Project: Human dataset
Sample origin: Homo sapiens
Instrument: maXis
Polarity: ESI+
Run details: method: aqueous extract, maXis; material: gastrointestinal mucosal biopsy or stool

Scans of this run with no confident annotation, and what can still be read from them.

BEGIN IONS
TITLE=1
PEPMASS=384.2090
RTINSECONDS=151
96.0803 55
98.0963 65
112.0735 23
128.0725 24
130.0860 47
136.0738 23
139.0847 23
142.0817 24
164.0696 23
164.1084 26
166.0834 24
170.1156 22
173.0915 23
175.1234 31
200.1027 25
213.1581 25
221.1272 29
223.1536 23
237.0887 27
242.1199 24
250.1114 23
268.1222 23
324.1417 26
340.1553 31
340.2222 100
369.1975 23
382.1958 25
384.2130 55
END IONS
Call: Low-mass fragments fit 173.0915 C7H13N2O3+, 98.0963 C6H12N+, 96.0803 C6H10N+.

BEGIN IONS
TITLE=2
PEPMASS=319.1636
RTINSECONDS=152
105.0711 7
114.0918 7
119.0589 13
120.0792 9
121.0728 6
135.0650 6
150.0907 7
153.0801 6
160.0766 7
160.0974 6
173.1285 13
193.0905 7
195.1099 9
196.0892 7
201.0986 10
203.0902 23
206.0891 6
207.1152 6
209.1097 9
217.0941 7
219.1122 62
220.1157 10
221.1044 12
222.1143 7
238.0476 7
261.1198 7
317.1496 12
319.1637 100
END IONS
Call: Ion formula probably C17H23N2O4+. This scan alone may not settle the call.

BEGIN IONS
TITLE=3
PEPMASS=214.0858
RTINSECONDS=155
94.0144 5
108.0511 5
110.0576 7
128.0584 9
130.0624 7
135.0177 5
139.1231 5
141.0659 7
142.0633 10
144.0781 8
148.0700 7
152.0633 12
153.0715 10
154.0637 52
155.0670 14
157.0861 5
159.9878 5
166.0693 8
167.0728 56 C12H9N+•
168.0810 100 C12H10N+ loss of CH2O2
169.0841 11
170.0935 6
172.0744 12
172.1214 6
185.0150 5
194.1421 5
196.0746 13 C13H10NO+ loss of H2O
214.0870 5 precursor
END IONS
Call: C13H12NO2+; most likely C13H11NO2 as [M+H]+. No structure assigned. This scan alone may not settle the call.
Chance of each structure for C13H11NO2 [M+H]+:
  2,3-dihydro-1H-cyclopenta[b]quinoline-9-carboxylic acid, O=C(O)c1c2c(nc3ccccc13)CCC2 0.15
  2-cyclopropylquinoline-4-carboxylic acid, O=C(O)c1cc(C2CC2)nc2ccccc12 0.05
  not listed 0.80

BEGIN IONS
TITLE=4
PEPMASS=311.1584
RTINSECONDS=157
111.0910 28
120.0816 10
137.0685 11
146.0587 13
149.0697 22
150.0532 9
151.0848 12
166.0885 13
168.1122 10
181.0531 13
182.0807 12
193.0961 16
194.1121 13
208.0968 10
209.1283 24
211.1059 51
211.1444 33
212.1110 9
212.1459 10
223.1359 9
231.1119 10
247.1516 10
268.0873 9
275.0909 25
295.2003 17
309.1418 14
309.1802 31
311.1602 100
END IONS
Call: Ion formula probably C15H23N2O5+. This scan alone may not settle the call.

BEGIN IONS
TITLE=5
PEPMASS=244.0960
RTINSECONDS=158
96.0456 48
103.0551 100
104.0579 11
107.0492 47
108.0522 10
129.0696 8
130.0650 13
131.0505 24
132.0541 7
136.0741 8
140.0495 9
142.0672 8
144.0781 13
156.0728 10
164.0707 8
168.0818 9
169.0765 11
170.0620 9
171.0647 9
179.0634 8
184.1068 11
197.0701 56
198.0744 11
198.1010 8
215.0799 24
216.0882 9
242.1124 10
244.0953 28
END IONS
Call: Ion formula probably C14H14NO3+.

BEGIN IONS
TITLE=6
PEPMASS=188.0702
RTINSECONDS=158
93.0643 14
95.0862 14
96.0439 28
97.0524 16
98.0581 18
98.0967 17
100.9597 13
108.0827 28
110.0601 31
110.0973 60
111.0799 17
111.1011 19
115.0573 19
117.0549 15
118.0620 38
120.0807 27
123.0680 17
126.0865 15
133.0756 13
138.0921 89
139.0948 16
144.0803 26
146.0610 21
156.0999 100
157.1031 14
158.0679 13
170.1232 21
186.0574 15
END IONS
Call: Ion formula probably C11H10NO2+. Much of the strong signal is not assigned to this ion.

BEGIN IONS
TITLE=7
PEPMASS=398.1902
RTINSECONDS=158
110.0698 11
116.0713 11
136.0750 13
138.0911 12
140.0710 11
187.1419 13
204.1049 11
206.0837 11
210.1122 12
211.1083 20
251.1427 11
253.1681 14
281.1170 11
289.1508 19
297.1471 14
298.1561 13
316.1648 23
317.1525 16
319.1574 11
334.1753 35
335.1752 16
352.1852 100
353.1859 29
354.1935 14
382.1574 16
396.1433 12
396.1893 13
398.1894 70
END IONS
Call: Precursor loses CH2O2 to 352.1852, CH2O2 + H2O to 334.1753. Low-mass fragments fit 140.0710 C7H10NO2+, 116.0713 C5H10NO2+.

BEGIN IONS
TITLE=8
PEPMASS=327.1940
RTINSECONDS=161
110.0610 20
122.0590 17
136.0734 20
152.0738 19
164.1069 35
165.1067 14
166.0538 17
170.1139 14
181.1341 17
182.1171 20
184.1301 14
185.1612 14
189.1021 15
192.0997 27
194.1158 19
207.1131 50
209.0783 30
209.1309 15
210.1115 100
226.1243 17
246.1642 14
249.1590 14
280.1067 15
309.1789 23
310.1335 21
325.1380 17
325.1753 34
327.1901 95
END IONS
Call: Low-mass fragments fit 164.1069 C10H14NO+.

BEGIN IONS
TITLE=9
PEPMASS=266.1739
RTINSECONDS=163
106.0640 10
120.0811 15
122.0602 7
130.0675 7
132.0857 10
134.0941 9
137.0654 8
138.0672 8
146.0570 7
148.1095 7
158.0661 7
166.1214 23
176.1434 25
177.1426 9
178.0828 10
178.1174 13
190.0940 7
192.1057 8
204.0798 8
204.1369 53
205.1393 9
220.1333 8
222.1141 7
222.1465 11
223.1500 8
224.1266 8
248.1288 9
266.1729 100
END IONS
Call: Precursor loses C3H6 to 224.1266, C2H6O to 220.1333. Low-mass fragments fit 122.0602 C7H8NO+, 120.0811 C8H10N+. Commonly read as 120.0811 (phenylalanine immonium), though other structures fit.

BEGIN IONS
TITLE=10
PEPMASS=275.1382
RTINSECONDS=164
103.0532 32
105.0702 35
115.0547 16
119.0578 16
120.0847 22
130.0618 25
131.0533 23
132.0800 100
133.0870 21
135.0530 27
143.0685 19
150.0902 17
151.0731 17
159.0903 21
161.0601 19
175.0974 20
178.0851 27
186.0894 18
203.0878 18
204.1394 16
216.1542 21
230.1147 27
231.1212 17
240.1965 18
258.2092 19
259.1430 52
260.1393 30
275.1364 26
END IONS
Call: C15H19N2O3+; most likely C15H18N2O3 as [M+H]+. No structure assigned.

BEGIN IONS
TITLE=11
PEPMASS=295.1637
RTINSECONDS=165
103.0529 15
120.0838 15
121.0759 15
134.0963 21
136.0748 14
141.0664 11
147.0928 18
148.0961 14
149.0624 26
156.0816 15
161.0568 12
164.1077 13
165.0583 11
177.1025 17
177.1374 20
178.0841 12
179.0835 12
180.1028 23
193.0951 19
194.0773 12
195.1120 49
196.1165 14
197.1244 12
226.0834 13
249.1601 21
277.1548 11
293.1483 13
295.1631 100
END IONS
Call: C15H23N2O4+; most likely C15H22N2O4 as [M+H]+. No structure assigned.

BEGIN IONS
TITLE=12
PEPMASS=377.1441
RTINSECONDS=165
110.0713 3
120.0807 3
136.0747 4 C8H10NO+
146.0941 3
160.0968 3
164.0692 4
164.1069 5 C10H14NO+
172.0872 13 C10H10N3+
173.0912 4
174.0636 3
175.0884 5
177.0710 4
180.1028 6
198.0654 12 C11H8N3O+ loss of C6H13NO5
200.0812 9 C11H10N3O+ loss of C6H11NO5
206.1131 3
216.0766 8 C11H10N3O2+ loss of C6H11NO4
222.1239 3
243.0865 100
244.0905 14
257.1083 3
259.1024 4
276.1306 4
279.1329 4
359.1320 9
360.1399 3
375.1577 7
377.1441 43 precursor
END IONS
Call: [M+H]+ of C17H20N4O6, probably Riboflavin, Cc1cc2nc3c(=O)[nH]c(=O)nc-3n(CC(O)C(O)C(O)CO)c2cc1C.
Chance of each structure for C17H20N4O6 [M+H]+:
  Riboflavin, Cc1cc2nc3c(=O)[nH]c(=O)nc-3n(CC(O)C(O)C(O)CO)c2cc1C 0.89
  not listed 0.11

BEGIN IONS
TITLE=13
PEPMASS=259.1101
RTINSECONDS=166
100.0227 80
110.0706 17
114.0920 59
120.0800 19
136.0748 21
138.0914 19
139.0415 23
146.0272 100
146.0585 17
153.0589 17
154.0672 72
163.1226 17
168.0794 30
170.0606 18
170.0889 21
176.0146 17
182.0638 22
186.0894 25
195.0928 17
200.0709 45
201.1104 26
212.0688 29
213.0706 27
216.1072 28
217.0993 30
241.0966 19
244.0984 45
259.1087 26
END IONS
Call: Ion formula probably C11H19N2O3S+. This scan alone may not settle the call.

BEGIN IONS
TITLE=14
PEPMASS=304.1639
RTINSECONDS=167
101.0629 9
105.0696 8 C8H9+ loss of C8H13N3O3
110.0712 7 C5H8N3+ loss of C11H14O3
116.0745 8
118.0615 9 C3H8N3O2+ loss of C13H14O
130.0668 14
132.0811 26 C9H10N+ loss of C7H12N2O3
136.0721 9 C3H10N3O3+ loss of C13H12
144.0815 23 C10H10N+ loss of C6H12N2O3
147.0886 10
152.0698 8 C8H10NO2+ loss of C8H12N2O
158.1136 9
159.0913 65 C10H11N2+ loss of C6H11NO3
160.0771 13
160.0944 10
163.1214 14
170.0603 16 C11H8NO+ loss of C5H14N2O2
180.1011 100 C10H14NO2+ loss of C6H8N2O
186.0947 10
188.0690 22
189.0991 11
203.0786 11
205.0974 8 C11H13N2O2+ loss of C5H9NO
207.1141 32
287.1380 14 C16H19N2O3+ loss of NH3
288.1274 7
302.1382 9
304.1606 10
END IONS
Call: C16H22N3O3+; most likely C16H21N3O3 as [M+H]+. No structure assigned.
Chance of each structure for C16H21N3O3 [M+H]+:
  tryptophylvaline, CC(C)C(NC(=O)C(N)Cc1c[nH]c2ccccc12)C(=O)O 0.21
  CCCC(NC(=O)C(N)Cc1c[nH]c2ccccc12)C(=O)O (in silico) 0.04
  Val-trp, CC(C)C(N)C(=O)NC(Cc1c[nH]c2ccccc12)C(=O)O 0.04
  2-(2-aminopentanoylamino)-3-(1H-indol-3-yl)propanoic acid, CCCC(N)C(=O)NC(Cc1c[nH]c2ccccc12)C(=O)O 0.04
  not listed 0.67

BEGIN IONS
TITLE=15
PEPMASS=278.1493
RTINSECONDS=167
105.0707 15 C8H9+ loss of C6H11N3O3
106.0661 47
107.0683 9
110.0727 5
120.0806 10 C8H10N+ loss of C6H10N2O3
121.0891 10 C8H11N+•
131.0597 45 C8H7N2+ loss of C6H13NO3
132.0589 5
132.0799 12 C9H10N+ loss of C5H10N2O3
133.0647 8
137.0706 6 C7H9N2O+ loss of C7H11NO2
146.0928 22 C5H12N3O2+ loss of C9H8O
147.0945 5
148.0747 7 C9H10NO+ loss of C5H10N2O2
155.0816 5 C7H11N2O2+ loss of C7H9NO
160.0752 6 C10H10NO+ loss of C4H10N2O2
166.0845 8
174.1029 7 C10H12N3+ loss of C4H8O3
176.0720 14
177.0734 5
180.1012 13 C10H14NO2+ loss of C4H6N2O
217.0976 9 C12H13N2O2+ loss of C2H7NO
218.1028 5
233.1278 5 C13H17N2O2+ loss of CH3NO
233.1649 9
260.1383 67 C14H18N3O2+ loss of H2O
261.1397 10
278.1489 100 precursor
END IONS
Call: Ion formula probably C14H20N3O3+.

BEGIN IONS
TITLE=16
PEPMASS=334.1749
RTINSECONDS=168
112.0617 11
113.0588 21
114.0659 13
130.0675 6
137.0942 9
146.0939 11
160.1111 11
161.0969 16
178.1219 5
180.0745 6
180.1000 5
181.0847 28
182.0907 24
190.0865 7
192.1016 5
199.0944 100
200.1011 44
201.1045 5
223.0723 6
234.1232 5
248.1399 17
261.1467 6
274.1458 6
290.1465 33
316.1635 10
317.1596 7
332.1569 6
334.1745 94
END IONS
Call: Low-mass fragments fit 160.1111 C11H14N+, 114.0659 C4H8N3O+.

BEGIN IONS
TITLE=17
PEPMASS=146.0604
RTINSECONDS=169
48.9908 2
52.9977 4
65.0791 3
91.0556 7
92.0604 2
100.0241 2
101.0387 14 C8H5+ loss of CH3NO
102.0348 7
103.0603 2
104.0100 2
113.9700 2
116.0549 3
117.0592 10
118.0636 6
119.0479 3
121.0016 3
122.0195 2
127.0609 2
127.9171 2
128.0495 100 C9H6N+ loss of H2O
129.0501 9
129.1558 3
130.0348 3
130.0564 6
133.0455 2
144.0486 3
144.0878 3
146.0602 11 precursor
END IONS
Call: Ion formula C9H8NO+; adduct and structure open. This scan alone may not settle the call.

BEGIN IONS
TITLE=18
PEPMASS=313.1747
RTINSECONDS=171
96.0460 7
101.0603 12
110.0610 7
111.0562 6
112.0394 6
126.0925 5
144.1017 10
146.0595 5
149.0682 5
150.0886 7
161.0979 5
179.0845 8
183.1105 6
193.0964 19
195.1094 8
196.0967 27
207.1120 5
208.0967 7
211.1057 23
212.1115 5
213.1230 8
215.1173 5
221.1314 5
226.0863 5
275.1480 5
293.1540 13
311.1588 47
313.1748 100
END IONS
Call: Low-mass fragments fit 112.0394 C5H6NO2+, 101.0603 C5H9O2+.

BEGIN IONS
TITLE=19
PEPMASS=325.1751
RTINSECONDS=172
101.0611 3
124.0631 2
125.0703 3 C6H9N2O+
126.0555 7 C6H8NO2+ loss of C10H17NO3
138.0779 1
151.0894 1
161.1069 9 C10H13N2+ loss of C6H12O5
162.1147 2
163.0871 2 C9H11N2O+ loss of C7H14O4
164.0690 1
177.0994 1
179.1172 2 C10H15N2O+ loss of C6H10O4
189.1034 2
196.0953 2
198.1106 1
207.1119 22 C11H15N2O2+ loss of C5H10O3
208.1126 2
224.1147 1
225.1224 27 C11H17N2O3+ loss of C5H8O2
226.1237 3
231.1506 1
259.1394 1
260.1725 1
279.1698 1
306.1812 4
307.1646 8 C16H23N2O4+ loss of H2O
308.1672 2
325.1747 100 precursor
END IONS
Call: C16H25N2O5+; most likely C16H24N2O5 as [M+H]+. No structure assigned. This scan alone may not settle the call.
